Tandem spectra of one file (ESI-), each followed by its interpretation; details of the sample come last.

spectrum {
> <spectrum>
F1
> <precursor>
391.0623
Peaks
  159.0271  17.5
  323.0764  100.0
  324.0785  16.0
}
Best ion formula, uncertain: C16H16NaO10-. This ion alone may not settle the call.

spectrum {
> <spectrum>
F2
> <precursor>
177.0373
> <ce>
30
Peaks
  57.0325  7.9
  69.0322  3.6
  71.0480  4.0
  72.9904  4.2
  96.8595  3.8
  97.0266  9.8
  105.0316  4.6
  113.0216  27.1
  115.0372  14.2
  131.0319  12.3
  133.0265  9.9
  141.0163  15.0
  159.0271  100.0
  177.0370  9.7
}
Reads as salt cluster ion (C4H10O6Na-). (p = 0.93).

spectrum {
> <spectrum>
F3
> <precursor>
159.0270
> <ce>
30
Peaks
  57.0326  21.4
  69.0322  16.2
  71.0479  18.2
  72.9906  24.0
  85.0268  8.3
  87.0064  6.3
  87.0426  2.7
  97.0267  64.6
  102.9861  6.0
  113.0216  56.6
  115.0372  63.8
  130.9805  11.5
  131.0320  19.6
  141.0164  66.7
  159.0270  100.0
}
Mass differences fit H2O to 141.0164, CO to 131.0320, CO2 to 115.0372, CH2O2 to 113.0216. Formula: undetermined. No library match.

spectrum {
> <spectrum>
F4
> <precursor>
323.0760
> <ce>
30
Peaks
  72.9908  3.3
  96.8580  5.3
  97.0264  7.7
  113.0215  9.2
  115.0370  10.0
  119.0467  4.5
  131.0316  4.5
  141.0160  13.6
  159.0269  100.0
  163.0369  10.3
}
The ion is C15H15O8-. A better scan would help confirm this. Some main peaks are unassigned, so the spectrum may be mixed.

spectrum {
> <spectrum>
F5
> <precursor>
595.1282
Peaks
  321.0964  23.1 C16H17O7-
  322.1005  4.1
  325.0911  9.9 C15H17O8-
  326.0952  1.7
  329.0863  1.6
  465.1020  46.4 C21H21O12-
  466.1059  8.7
  595.1288  100.0 C26H27O16- (precursor)
}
Best ion formula, uncertain: C26H27O16-. (p = 0.74).

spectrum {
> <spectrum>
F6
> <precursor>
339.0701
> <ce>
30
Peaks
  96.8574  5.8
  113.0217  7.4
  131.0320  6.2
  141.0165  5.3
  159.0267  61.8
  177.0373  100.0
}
Best ion formula, uncertain: C15H15O9-. This ion alone may not settle the call. Some main peaks are unassigned, so the spectrum may be mixed.

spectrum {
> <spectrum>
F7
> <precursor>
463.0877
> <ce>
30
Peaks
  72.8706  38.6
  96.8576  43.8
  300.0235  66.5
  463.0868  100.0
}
The ion is C21H19O12-. A better scan would help confirm this.

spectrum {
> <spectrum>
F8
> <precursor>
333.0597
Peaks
  191.0320  100.0 C10H7O4-
  192.0352  8.5
  195.0262  3.6
  211.0952  12.6
  299.0753  22.9
  331.0443  44.7
  333.0598  85.2 C16H13O8- (precursor)
}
Best ion formula, uncertain: C16H13O8-. Possibly formed in the source. (p = 0.80).

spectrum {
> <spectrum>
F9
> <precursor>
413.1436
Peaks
  206.0798  10.2
  207.0997  5.0 C12H15O3-
  369.1542  68.0 C18H25O8- loss of CO2
  370.1568  9.5
  413.1436  100.0 C19H25O10- (precursor)
}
Best ion formula, uncertain: C19H25O10-. This ion alone may not settle the call. (p = 0.71).

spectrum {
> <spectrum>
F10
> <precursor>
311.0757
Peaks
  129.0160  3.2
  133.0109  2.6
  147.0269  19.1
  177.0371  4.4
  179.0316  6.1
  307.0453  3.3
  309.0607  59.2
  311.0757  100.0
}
The ion is C14H15O8-. A better scan would help confirm this.

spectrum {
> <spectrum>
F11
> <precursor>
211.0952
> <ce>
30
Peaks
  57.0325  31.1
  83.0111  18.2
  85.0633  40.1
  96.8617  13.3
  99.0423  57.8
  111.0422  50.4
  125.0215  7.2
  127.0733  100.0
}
Formula: undetermined. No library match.

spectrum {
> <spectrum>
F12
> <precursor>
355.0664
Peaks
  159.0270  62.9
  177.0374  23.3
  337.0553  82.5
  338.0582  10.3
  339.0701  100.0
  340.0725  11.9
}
Mass differences fit H2O to 337.0553. Tentative formulas, best first: C16H11N4O6- (81% of fragment height). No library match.

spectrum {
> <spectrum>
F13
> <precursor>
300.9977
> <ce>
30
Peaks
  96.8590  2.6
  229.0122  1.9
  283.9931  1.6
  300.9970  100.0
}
The ion is C14H5O8-. (p = 0.98).

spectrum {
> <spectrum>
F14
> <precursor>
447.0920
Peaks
  285.0365  7.7 C15H9O6-
  286.0403  1.3
  447.0920  100.0 C21H19O11- (precursor)
}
Tentatively Kaempferol-3-O-glucoside, O=c1c(OC2OC(CO)C(O)C(O)C2O)c(-c2ccc(O)cc2)oc2cc(O)cc(O)c12 or a related isomer (C21H20O11, [M-H]-). Likely class: Flavonoids. A better scan would help confirm this. (p = 0.67).
Chance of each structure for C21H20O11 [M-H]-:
Kaempferol-3-O-glucoside, O=c1c(OC2OC(CO)C(O)C(O)C2O)c(-c2ccc(O)cc2)oc2cc(O)cc(O)c12 (0.10)
none of these (0.90)

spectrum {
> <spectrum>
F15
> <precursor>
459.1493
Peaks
  206.0798  10.2
  207.0997  5.0 C12H15O3-
  369.1542  68.0 C18H25O8- loss of C2H2O4
  370.1568  9.5
  413.1436  100.0 C19H25O10- loss of CH2O2
  414.1463  14.6
  415.1557  4.9 C19H27O10- loss of CO2
  449.1197  6.9
  459.1493  37.2 C20H27O12- (precursor)
}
Best ion formula, uncertain: C20H27O12-. (p = 0.74).

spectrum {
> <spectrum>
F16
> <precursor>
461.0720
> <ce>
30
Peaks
  72.2309  7.6
  72.2349  6.1
  96.8582  18.1
  285.0387  100.0 C15H9O6-
  461.0710  15.7 C21H17O12- (precursor)
}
Best ion formula, uncertain: C21H17O12-. Likely class: Flavonoids. (p = 0.68).
Chance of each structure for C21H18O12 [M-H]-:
Scutellarein-7-glucuronide, O=C(O)C1OC(Oc2cc3oc(-c4ccc(O)cc4)cc(=O)c3c(O)c2O)C(O)C(O)C1O (0.11)
Luteolin 7-glucuronide, O=C(O)C1OC(Oc2cc(O)c3c(=O)cc(-c4ccc(O)c(O)c4)oc3c2)C(O)C(O)C1O (0.05)
Kaempferol 3-glucuronide, O=C(O)C1OC(Oc2c(-c3ccc(O)cc3)oc3cc(O)cc(O)c3c2=O)C(O)C(O)C1O (0.04)
none of these (0.80)

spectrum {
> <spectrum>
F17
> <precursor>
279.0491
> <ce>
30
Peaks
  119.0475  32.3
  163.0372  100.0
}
Best ion formula, uncertain: C13H11O7-. A better scan would help confirm this. Some main peaks are unassigned, so the spectrum may be mixed.

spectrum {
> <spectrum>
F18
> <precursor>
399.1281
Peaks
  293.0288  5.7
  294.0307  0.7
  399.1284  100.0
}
Best ion formula, uncertain: C18H23O10-. This ion alone may not settle the call.

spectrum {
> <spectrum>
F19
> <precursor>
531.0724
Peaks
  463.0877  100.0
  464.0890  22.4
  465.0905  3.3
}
Best ion formula, uncertain: C22H20NaO14-. This ion alone may not settle the call.
